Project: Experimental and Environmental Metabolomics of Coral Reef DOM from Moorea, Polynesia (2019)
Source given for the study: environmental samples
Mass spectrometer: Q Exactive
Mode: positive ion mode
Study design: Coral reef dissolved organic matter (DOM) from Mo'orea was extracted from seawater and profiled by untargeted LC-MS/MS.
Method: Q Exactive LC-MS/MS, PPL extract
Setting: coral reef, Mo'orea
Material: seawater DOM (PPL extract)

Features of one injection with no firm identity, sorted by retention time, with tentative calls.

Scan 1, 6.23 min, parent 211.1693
# Major, over 10%
175.1482 [C13H19+ (2 H2O lost)]	149.0598	135.1169 [C10H15+ (C3H8O2 lost)]	123.1169 [C9H15+ (C4H8O2 lost)]	133.1012 [C10H13+ (C3H10O2 lost)]	105.0335	99.0441 [C5H7O2+]	193.1587 [C13H21O+ (H2O lost)]	119.0857	107.0855 [C8H11+]	95.0856 [C7H11+]	211.1688 [precursor]	93.0700 [C7H9+]	81.0701 [C6H9+]	149.1327 [C11H17+ (C2H6O2 lost)]	105.0699 [C8H9+]	109.1012 [C8H13+]	137.0962 [C9H13O+ (C4H10O lost)]	121.1012 [C9H13+ (C4H10O2 lost)]	147.1169 [C11H15+ (C2H8O2 lost)]	123.0803 [C8H11O+ (C5H12O lost)]	193.1221
Assignment: Ion C13H23O2+, likely [M+H]+ of C13H22O2; structure open.

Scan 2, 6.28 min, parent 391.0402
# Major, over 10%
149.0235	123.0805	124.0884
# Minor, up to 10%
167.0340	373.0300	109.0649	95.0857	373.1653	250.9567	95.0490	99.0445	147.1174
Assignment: Ranked ion formulas (unconfirmed): C12H17NaO11P+ (score 0.72, explains 96%); C19H16ClO5S+ (score 0.13, explains 96%). Top candidate: [M+Na]+ of C12H17O11P. Assuming C12H17NaO11P+: peaks explained: 373.0300 C12H15NaO10P+, 167.0340 C8H7O4+, 149.0235 C8H5O3+, 123.0805 C8H11O+, 109.0649 C7H9O+. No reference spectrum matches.

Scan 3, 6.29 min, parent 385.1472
# Major, over 10%
385.1473 [precursor]	213.0735 [C8H14NaO5+]	281.0999 [C12H18NaO6+]	299.1104 [C12H20NaO7+ (C4H6O2 lost)]	195.0630 [C8H12NaO4+]
# Minor, up to 10%
117.0911 [C6H13O2+]	118.0945	368.2718	127.0365 [C4H8NaO3+]	175.1330 [C9H19O3+]	176.1364	109.0261	322.1722	115.0755	332.1577	350.1676	368.1790
Assignment: [M+Na]+ of C16H26O9, probably CC(O)CC(=O)OC(C)CC(=O)OC(C)CC(=O)OC(C)CC(=O)O. Likely class: Carboxylic acids and derivatives.
Possible structures for C16H26O9 [M+Na]+ (probability): CC(O)CC(=O)OC(C)CC(=O)OC(C)CC(=O)OC(C)CC(=O)O: 0.78; none of these: 0.22

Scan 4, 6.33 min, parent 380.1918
# Major, over 10%
87.0442 [C4H7O2+]	155.0704 [C8H11O3+]	173.0811 [C8H13O4+]	191.0915 [C8H15O5+]	259.1177 [C12H19O6+]	105.0547 [C4H9O3+]	277.1283 [C12H21O7+]
# Minor, up to 10%
241.1063	363.1842	345.1721	363.1364	327.1596	299.1631	317.1756	317.1391	131.0703	345.1346	303.1599	115.0756	327.1227	203.1066	362.1617
Assignment: [M+NH4]+ of C16H26O9, probably CC(O)CC(=O)OC(C)CC(=O)OC(C)CC(=O)OC(C)CC(=O)O. Likely class: Carboxylic acids and derivatives.
Possible structures for C16H26O9 [M+NH4]+ (probability): CC(O)CC(=O)OC(C)CC(=O)OC(C)CC(=O)OC(C)CC(=O)O: 0.71; none of these: 0.29

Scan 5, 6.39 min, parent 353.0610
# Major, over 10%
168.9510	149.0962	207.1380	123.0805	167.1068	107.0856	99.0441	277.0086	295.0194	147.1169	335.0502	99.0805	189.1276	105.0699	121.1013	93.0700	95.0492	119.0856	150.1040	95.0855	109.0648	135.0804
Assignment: Precursor loses H2O to 335.0502. By mass alone: 149.0962 C10H13O+, 147.1169 C11H15+, 135.0804 C9H11O+, 123.0805 C8H11O+, 121.1013 C9H13+, 119.0856 C9H11+, 109.0648 C7H9O+, 107.0856 C8H11+, 105.0699 C8H9+, 99.0805 C6H11O+, 99.0441 C5H7O2+, 95.0855 C7H11+, 95.0492 C6H7O+, 93.0700 C7H9+. No confident formula. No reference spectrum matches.

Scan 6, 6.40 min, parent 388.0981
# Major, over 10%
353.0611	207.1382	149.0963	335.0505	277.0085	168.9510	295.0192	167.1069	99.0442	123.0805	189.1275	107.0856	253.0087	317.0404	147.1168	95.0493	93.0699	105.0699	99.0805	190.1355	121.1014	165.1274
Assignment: Precursor loses H2O + NH3 to 353.0611. By mass alone: 167.1069 C10H15O2+, 165.1274 C11H17O+, 149.0963 C10H13O+, 147.1168 C11H15+, 123.0805 C8H11O+, 121.1014 C9H13+, 107.0856 C8H11+, 105.0699 C8H9+, 99.0805 C6H11O+, 99.0442 C5H7O2+, 95.0493 C6H7O+, 93.0699 C7H9+. Ranked ion formulas (unconfirmed): C10H24NNaO11P+ (score 0.15, explains 94%). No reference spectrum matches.

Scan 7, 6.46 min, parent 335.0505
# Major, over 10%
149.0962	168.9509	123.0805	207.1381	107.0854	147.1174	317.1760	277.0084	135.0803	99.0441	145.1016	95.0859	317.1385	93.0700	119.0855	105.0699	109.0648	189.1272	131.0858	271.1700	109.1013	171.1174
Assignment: By mass alone: 131.0858 C10H11+, 123.0805 C8H11O+, 119.0855 C9H11+, 109.1013 C8H13+, 109.0648 C7H9O+, 107.0854 C8H11+, 105.0699 C8H9+, 99.0441 C5H7O2+, 95.0859 C7H11+, 93.0700 C7H9+. Ranked ion formulas (unconfirmed): C17H16ClO3S+ (score 0.22, explains 77%). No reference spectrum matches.

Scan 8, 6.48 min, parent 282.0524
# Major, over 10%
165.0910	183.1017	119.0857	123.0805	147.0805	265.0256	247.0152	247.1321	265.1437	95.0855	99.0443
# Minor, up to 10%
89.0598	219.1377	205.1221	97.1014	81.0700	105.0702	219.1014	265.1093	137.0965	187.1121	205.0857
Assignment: Precursor loses NH3 to 265.0256, H2O + NH3 to 247.0152. By mass alone: 123.0805 C8H11O+, 119.0857 C9H11+, 105.0702 C8H9+, 99.0443 C5H7O2+, 95.0855 C7H11+, 89.0598 C4H9O2+, 81.0700 C6H9+. No confident formula. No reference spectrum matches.

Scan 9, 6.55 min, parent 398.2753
# Major, over 10%
131.0704 [C6H11O3+]	363.1823	103.0755 [C5H11O2+]	345.1701
# Minor, up to 10%
115.0757 [C6H11O2+]	363.1430	381.2451	317.1755	335.1490	117.0910 [C6H13O2+]	381.1911	335.1860	289.1432	381.1534	299.1641	109.0647 [C7H9O+]	345.1334	303.1604	349.1283	303.1242	299.1303	189.1117
Assignment: Ion C18H40NO8+, likely [M+NH4]+ of C18H36O8; structure open. This scan alone may not settle the call.

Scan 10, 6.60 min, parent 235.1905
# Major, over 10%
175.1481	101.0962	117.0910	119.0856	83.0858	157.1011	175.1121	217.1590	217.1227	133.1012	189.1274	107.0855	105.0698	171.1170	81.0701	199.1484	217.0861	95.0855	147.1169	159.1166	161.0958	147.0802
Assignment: The ion is C12H27O4+. This scan alone may not settle the call.

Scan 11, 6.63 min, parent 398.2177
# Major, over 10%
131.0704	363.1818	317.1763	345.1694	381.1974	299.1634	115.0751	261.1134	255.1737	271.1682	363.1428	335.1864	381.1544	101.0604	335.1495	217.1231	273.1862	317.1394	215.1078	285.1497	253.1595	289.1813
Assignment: Ion C20H32NO7+, likely [M+NH4]+ of C20H28O7; structure open.

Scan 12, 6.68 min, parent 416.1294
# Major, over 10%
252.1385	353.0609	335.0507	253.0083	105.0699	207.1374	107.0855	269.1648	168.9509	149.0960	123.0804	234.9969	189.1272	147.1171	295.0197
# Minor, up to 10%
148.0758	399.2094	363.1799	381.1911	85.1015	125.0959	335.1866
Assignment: By mass alone: 149.0960 C10H13O+, 147.1171 C11H15+, 125.0959 C8H13O+, 123.0804 C8H11O+, 107.0855 C8H11+, 105.0699 C8H9+, 85.1015 C6H13+. No confident formula. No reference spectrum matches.

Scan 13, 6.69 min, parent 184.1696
# Major, over 10%
113.1073	184.1689 [precursor]	149.1326 [C11H17+ (H2O + NH3 lost)]	167.1431 [C11H19O+ (NH3 lost)]	83.0857 [C6H11+]	93.0700 [C7H9+ (C4H13NO lost)]	97.0650 [C6H9O+ (C5H13N lost)]	124.0759	96.0809 [C6H10N+ (C5H12O lost)]	107.0855 [C8H11+ (C3H11NO lost)]	95.0856 [C7H11+ (C4H11NO lost)]	100.0757 [C5H10NO+ (C6H12 lost)]	114.0913 [C6H12NO+ (C5H10 lost)]	142.0499	121.1012 [C9H13+ (C2H9NO lost)]	166.0853	81.0701 [C6H9+]	110.0601	139.1230	98.0965 [C6H12N+ (C5H10O lost)]	142.0864	109.1012 [C8H13+ (C3H9NO lost)]
Assignment: The ion is C11H22NO+.
Possible structures for C11H23NO2 [M+H-H2O]+ (probability): 3-hydroxyundecanamide, CCCCCCCCC(O)CC(N)=O: 0.05; none of these: 0.95

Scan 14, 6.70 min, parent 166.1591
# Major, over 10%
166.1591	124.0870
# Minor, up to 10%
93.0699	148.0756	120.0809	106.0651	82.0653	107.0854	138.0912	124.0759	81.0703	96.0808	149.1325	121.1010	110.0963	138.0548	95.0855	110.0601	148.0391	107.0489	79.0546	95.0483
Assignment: The ion is C11H20N+. Possibly formed in the source.

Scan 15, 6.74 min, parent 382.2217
# Major, over 10%
115.0755 [C6H11O2+]	350.1940	382.2233 [precursor]	365.1583	347.1849 [C20H27O5+ (H2O + NH3 lost)]	347.1516	319.1546 [C18H23O5+ (C2H9NO lost)]	97.0650 [C6H9O+]	365.1996	301.1434 [C18H21O4+ (C2H11NO2 lost)]	329.1766	301.1799 [C19H25O3+ (CH7NO3 lost)]	329.1391	319.1910 [C19H27O4+ (CH5NO2 lost)]	133.1014 [C10H13+]	273.1494 [C17H21O3+]	123.0808 [C8H11O+]	305.1748 [C18H25O4+ (C2H7NO2 lost)]	117.0913 [C6H13O2+]	161.0964 [C11H13O+]	287.1290
# Minor, up to 10%
337.1656 [C18H25O6+ (C2H7N lost)]
Assignment: Ion C20H32NO6+, likely [M+NH4]+ of C20H28O6; structure open. This scan alone may not settle the call.

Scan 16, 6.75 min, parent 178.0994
# Major, over 10%
178.0996 [precursor]	97.1013 [C7H13+ (CH4ClNO lost)]	83.0857 [C6H11+ (C2H6ClNO lost)]	125.0961	100.1121 [C6H14N+ (C2H3ClO lost)]	107.0856	142.1228 [C8H16NO+ (HCl lost)]	81.0701 [C6H9+ (C2H8ClNO lost)]
# Minor, up to 10%
86.0601 [C4H8NO+ (C4H9Cl lost)]	100.0758 [C5H10NO+ (C3H7Cl lost)]	119.0492	91.0543	79.0546 [C6H7+ (C2H10ClNO lost)]	124.1124 [C8H14N+ (H3ClO lost)]	88.0218	83.0493	122.0965	136.0757	135.0804	95.0858	150.0916	88.0759
Assignment: [M+H]+ of C8H16ClNO; best candidate, uncertain: 8-chlorooctanamide, NC(=O)CCCCCCCCl. Likely class: Fatty Acyls.
Possible structures for C8H16ClNO [M+H]+ (probability): 8-chlorooctanamide, NC(=O)CCCCCCCCl: 0.64; none of these: 0.36

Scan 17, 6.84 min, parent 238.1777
# Major, over 10%
238.1780 [precursor]	103.0754 [C5H11O2+]	89.0598	221.1749	165.1123	145.1222 [C8H17O2+ (C4H8NNa lost)]
# Minor, up to 10%
101.0963 [C6H13O+]	133.0860	147.1012	83.0858 [C6H11+]	220.1347	192.1388	178.0860	220.0975	142.1227	221.1535	105.0704	93.0701	203.1051	203.0725	124.0754	197.1171
Assignment: Ion C12H25NNaO2+, likely [M+Na]+ of C12H25NO2; structure open. This ion alone may not settle the call.

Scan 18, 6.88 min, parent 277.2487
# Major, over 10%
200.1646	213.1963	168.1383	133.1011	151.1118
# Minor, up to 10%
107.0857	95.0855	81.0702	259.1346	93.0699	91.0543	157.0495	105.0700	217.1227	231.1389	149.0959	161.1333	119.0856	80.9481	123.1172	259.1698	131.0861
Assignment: Ranked ion formulas (unconfirmed): C14H33N2O3+ (score 0.40, explains 72%). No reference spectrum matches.

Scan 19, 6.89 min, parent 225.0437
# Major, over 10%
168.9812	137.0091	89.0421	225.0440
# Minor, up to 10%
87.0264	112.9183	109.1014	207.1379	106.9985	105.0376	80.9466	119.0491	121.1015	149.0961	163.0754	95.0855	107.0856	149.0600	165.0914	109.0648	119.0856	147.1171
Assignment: Precursor loses C4H8 to 168.9812. Ranked ion formulas (unconfirmed): C8H9N4O2S+ (score 0.10, explains 51%). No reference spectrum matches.

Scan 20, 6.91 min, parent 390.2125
# Major, over 10%
223.0967	99.0441 [C5H7O2+]	89.0598 [C4H9O2+]	179.0708 [C10H11O3+]	137.0595 [C8H9O2+]
# Minor, up to 10%
195.1225 [C8H19O5+]	133.0861 [C6H13O3+]	144.0445	93.0703	173.0807	345.1689	177.1123	372.1817	327.1585	373.1913	109.0650	317.3417	95.0857	279.0406	179.1080	111.0808	135.0811
Assignment: Ion C18H32NO8+, likely [M+NH4]+ of C18H28O8; structure open. This scan alone may not settle the call.

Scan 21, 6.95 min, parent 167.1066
# Major, over 10%
84.9598	107.0855 [C8H11+ (C2H4O2 lost)]	109.0648 [C7H9O+ (C3H6O lost)]	149.0962 [C10H13O+ (H2O lost)]	167.1067 [precursor]	102.9702	131.0856 [C10H11+ (2 H2O lost)]	121.1012 [C9H13+ (CH2O2 lost)]	120.9808	79.0545 [C6H7+ (C4H8O2 lost)]	125.0710	93.0700 [C7H9+ (C3H6O2 lost)]	91.0543 [C7H7+ (C3H8O2 lost)]	81.0701 [C6H9+ (C4H6O2 lost)]
# Minor, up to 10%
97.0648 [C6H9O+ (C4H6O lost)]	143.9971	105.0700 [C8H9+ (C2H6O2 lost)]	99.0440 [C5H7O2+ (C5H8 lost)]	107.0608	149.0711	123.0802 [C8H11O+ (C2H4O lost)]	139.0025
Assignment: The ion is C10H15O2+.

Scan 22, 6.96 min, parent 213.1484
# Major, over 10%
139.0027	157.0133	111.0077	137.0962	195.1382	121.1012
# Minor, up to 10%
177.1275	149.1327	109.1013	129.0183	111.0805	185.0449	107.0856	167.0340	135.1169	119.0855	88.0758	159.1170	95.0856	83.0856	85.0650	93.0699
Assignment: Ion C12H21O3+, likely [M+H]+ of C12H20O3; structure open. Some main peaks are unassigned, so the spectrum may be mixed.
